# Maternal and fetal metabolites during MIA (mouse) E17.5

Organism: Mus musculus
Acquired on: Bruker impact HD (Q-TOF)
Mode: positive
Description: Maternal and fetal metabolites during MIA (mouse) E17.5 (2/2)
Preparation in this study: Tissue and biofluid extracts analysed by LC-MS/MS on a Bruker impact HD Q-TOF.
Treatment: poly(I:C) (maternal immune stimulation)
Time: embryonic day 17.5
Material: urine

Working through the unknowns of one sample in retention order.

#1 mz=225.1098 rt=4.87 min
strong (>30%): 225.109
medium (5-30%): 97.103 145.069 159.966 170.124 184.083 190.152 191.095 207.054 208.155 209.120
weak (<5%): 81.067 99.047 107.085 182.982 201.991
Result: The ion is C10H18NaO4+. This ion alone may not settle the call.

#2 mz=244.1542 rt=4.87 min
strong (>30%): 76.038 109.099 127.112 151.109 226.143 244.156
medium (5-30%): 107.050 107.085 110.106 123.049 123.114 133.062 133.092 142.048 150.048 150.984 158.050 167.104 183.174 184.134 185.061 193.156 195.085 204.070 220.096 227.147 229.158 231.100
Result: Tentative composition C12H22NO4+. Much of the strong signal is not assigned to this ion.

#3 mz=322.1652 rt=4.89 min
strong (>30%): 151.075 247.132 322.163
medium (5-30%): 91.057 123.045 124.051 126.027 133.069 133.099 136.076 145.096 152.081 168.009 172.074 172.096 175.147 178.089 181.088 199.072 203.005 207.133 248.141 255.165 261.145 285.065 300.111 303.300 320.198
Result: Ion C17H24NO5+, likely [M+H]+ of C17H23NO5; structure open.
Peak formulas, by exact mass: 123.045 C7H7O2+ | 136.076 C8H10NO+ | 151.075 C9H11O2+ | 172.096 C8H14NO3+ | 175.147 C13H19+ | 247.132 C15H19O3+ | 322.163 C17H24NO5+ (precursor)

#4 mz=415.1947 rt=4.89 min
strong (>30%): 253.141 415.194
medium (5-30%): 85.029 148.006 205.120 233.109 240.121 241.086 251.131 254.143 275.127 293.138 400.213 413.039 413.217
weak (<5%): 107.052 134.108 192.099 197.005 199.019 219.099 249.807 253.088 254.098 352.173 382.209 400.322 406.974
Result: Mass differences fit C6H10O5 to 253.141. Small ions: 85.029 C4H5O2+.

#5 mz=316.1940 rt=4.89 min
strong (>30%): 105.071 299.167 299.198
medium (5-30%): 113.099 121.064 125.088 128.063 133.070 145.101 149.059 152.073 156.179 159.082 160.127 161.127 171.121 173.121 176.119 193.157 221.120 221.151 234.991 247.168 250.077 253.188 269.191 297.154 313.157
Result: Mass differences fit NH3 to 299.167. Small ions: 105.071 C8H9+.

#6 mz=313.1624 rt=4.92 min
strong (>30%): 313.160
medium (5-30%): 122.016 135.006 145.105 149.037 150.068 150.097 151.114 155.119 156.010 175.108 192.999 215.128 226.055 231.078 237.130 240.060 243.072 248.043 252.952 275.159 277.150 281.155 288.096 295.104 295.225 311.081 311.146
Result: Small ions: 155.119 C8H15N2O+.

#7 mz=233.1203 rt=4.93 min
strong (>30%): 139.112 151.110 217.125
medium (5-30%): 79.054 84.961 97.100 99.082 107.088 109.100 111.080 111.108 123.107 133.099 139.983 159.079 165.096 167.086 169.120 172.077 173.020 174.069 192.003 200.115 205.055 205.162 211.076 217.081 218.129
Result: Small ions: 97.100 C7H13+.

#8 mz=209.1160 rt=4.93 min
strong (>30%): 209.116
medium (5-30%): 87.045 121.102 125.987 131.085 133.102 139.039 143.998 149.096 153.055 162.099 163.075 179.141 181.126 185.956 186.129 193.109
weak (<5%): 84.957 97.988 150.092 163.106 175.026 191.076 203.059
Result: Tentative composition C12H17O3+. This scan alone may not settle the call.

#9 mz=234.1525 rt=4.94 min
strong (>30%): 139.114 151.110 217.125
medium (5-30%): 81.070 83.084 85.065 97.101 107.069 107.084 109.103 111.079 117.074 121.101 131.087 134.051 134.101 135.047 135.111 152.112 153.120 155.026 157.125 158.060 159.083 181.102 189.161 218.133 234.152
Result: Mass differences fit NH3 to 217.125. Small ions: 97.101 C7H13+, 83.084 C6H11+.

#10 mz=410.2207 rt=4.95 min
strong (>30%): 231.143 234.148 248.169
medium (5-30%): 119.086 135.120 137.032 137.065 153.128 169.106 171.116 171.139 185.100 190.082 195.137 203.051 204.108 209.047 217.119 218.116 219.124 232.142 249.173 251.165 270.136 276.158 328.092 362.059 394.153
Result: Mass differences fit C6H10O5 to 248.169. Small ions: 119.086 C9H11+.

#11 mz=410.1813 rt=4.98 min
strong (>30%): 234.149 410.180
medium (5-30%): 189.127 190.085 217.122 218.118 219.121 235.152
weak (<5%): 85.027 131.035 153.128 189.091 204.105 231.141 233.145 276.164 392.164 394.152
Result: Ion C20H28NO8+, likely [M+H]+ of C20H27NO8; structure open.
Peak formulas, by exact mass: 189.091 C12H13O2+ | 189.127 C13H17O+ | 190.085 C11H12NO2+ | 217.122 C14H17O2+ | 218.118 C13H16NO2+ | 234.149 C14H20NO2+ | 410.180 C20H28NO8+ (precursor)

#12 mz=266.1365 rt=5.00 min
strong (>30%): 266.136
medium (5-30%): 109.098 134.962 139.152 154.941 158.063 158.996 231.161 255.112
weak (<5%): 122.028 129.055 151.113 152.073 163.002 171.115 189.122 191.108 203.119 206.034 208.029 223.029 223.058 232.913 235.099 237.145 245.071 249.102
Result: The ion is C12H21NNaO4+. This ion alone may not settle the call.

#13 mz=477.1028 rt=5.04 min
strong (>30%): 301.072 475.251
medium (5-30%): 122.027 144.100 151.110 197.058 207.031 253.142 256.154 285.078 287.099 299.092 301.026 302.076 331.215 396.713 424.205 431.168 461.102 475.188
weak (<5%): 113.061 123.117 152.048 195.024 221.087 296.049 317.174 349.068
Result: Tentative composition C22H21O12+.

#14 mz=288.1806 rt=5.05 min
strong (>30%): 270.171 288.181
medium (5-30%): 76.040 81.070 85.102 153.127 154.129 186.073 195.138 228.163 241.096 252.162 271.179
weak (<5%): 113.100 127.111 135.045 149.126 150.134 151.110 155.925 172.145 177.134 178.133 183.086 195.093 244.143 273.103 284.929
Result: Ion C14H26NO5+, likely [M+H]+ of C14H25NO5; structure open. Likely class: Carboxylic acids and derivatives. This scan alone may not settle the call.
Peak formulas, by exact mass: 76.040 C2H6NO2+ | 81.070 C6H9+ | 85.102 C6H13+ | 127.111 C8H15O+ | 153.127 C10H17O+ | 195.138 C12H19O2+ | 270.171 C14H24NO4+ | 288.181 C14H26NO5+ (precursor)

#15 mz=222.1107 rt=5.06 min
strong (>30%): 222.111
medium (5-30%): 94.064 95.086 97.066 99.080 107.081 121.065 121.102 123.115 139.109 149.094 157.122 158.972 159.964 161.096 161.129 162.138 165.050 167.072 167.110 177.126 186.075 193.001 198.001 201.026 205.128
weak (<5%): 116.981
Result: Small ions: 121.102 C9H13+, 97.066 C6H9O+, 95.086 C7H11+.
